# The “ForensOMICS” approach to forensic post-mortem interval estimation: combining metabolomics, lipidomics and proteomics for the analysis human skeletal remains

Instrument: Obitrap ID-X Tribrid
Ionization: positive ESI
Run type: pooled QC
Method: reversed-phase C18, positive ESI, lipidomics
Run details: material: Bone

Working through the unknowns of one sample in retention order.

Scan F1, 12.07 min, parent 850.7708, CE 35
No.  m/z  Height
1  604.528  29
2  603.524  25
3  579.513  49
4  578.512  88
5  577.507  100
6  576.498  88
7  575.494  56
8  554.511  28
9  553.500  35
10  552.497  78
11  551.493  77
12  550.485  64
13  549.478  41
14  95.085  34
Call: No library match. No confident formula. Fragments with one fitting formula: 95.085 C7H11+.

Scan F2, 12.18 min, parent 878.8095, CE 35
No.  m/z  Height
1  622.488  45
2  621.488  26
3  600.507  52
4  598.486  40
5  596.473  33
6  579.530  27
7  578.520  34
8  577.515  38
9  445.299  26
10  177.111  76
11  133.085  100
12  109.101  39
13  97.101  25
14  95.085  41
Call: Best ion formula, uncertain: C55H106NO6+. The selected precursor is its M+2 isotope peak. The spectrum may be mixed.

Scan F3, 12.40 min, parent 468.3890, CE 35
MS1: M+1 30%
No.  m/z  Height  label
1  452.366  31
2  410.255  10
3  284.178  64
4  283.175  61  C12H27O7+
5  221.139  10
6  218.044  10
7  177.111  22
8  156.109  9
9  134.089  21
10  133.085  67
11  128.859  9
12  90.063  22
13  89.059  100
14  71.085  12  C5H11+
Call: Likely formula C24H50O7 ([M+NH4]+, ion C24H54NO7+). Estimated probability 0.79.
Candidates for C24H50O7 [M+NH4]+, with the chance of each: Hexaethylene glycol monododecyl ether, CCCCCCCCCCCCOCCOCCOCCOCCOCCOCCO (0.12); CCCCCCCCCCC(C)OCCOCCOCCOCCOCCOCCO (in silico) (0.06); CCCCCCCC(CCCC)OCCOCCOCCOCCOCCOCCO (0.06); CCCCCCCCCC(CC)OCCOCCOCCOCCOCCOCCO (in silico) (0.03); none of these (0.73)

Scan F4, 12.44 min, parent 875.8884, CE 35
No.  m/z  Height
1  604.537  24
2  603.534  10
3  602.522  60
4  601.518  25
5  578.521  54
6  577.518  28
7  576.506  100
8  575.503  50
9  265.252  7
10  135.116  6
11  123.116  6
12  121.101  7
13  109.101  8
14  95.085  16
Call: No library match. No confident formula. Fragments with one fitting formula: 135.116 C10H15+, 123.116 C9H15+, 121.101 C9H13+, 109.101 C8H13+, 95.085 C7H11+. The spectrum may be mixed.

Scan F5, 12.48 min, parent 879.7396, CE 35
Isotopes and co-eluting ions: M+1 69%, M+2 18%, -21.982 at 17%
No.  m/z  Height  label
1  879.739  100  C55H100NaO6+ precursor
2  623.500  2  C39H68NaO4+
3  605.532  1
4  603.529  1  C37H72NaO4+
5  601.519  1  C39H69O4+
6  599.501  2
7  597.485  3
8  581.530  1
9  580.525  1
10  579.518  2
11  578.513  1
12  577.515  2
13  575.502  2  C37H67O4+
14  95.085  1  C7H11+
Call: Best ion formula, uncertain: C55H100NaO6+.

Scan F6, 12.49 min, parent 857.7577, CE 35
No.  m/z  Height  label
1  857.756  100  C55H101O6+ precursor
2  839.750  10
3  768.091  10
4  601.518  87  C39H69O4+
5  577.516  16  C37H69O4+
6  575.506  12
7  545.493  10  C36H65O3+
8  527.483  11
9  510.494  15
10  509.493  13  C33H65O3+
11  341.341  11  C22H45O2+
12  177.112  28
13  133.086  46
14  95.085  18  C7H11+
Call: Best ion formula, uncertain: C55H101O6+.

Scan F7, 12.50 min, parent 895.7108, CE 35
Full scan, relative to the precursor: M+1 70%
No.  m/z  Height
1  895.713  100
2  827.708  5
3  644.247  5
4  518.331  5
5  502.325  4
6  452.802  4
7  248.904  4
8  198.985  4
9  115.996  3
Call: Best ion formula, uncertain: C55H100KO6+. This ion alone may not settle the call.

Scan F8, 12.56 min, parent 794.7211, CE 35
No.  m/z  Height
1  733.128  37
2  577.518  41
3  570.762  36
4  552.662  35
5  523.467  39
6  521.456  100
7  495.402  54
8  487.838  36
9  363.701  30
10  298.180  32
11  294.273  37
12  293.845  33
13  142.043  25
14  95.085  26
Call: Likely formula C49H92O6 ([M+NH4]+, ion C49H96NO6+).

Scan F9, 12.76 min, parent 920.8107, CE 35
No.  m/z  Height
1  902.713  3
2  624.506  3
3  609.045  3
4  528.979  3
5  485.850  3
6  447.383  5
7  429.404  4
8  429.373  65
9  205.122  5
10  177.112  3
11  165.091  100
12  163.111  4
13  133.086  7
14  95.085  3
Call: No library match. No confident formula. Fragments with one fitting formula: 165.091 C10H13O2+, 133.086 C6H13O3+. The spectrum may be mixed.

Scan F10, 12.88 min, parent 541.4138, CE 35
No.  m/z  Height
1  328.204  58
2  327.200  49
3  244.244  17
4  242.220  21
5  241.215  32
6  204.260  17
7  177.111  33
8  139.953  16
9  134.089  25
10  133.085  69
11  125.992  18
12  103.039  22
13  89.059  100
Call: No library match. No confident formula. Fragments with one fitting formula: 133.085 C6H13O3+, 103.039 C4H7O3+, 89.059 C4H9O2+. Often a marker: 133.085 (polyethylene glycol unit), 89.059 (polyethylene glycol unit); isomers are possible.

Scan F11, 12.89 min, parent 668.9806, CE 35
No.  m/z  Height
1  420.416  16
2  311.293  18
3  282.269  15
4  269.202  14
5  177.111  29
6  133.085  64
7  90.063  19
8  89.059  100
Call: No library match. No confident formula. Fragments with one fitting formula: 133.085 C6H13O3+, 89.059 C4H9O2+. Often a marker: 133.085 (polyethylene glycol unit), 89.059 (polyethylene glycol unit); isomers are possible.

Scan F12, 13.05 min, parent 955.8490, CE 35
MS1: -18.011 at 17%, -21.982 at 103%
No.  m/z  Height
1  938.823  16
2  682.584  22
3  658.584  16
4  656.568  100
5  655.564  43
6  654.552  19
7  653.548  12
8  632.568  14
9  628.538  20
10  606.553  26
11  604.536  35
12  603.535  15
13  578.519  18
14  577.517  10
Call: Composition C61H112NO6+; not identified further. The selected precursor is its M+1 isotope peak.

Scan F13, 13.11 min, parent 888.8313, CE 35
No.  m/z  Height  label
1  617.549  3
2  603.533  37  C39H71O4+
3  589.518  100  C38H69O4+
4  575.503  3
5  265.252  4  C18H33O+
6  135.116  3
7  121.101  3
8  109.101  5  C8H13+
9  97.101  3
10  95.085  8  C7H11+
Call: Best ion formula, uncertain: C57H110NO5+. The spectrum may be mixed.

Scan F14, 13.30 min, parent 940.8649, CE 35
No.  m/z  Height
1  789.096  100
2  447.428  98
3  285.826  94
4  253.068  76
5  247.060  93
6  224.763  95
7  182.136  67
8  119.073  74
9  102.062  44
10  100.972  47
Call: Best ion formula, uncertain: C61H114NO5+. This ion alone may not settle the call. Some main peaks are unassigned, so the spectrum may be mixed.

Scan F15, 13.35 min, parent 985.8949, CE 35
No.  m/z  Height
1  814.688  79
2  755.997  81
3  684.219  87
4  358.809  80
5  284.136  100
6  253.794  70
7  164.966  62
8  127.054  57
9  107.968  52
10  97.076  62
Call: Best ion formula, uncertain: C63H118NO6+. The selected precursor is its M+1 isotope peak.
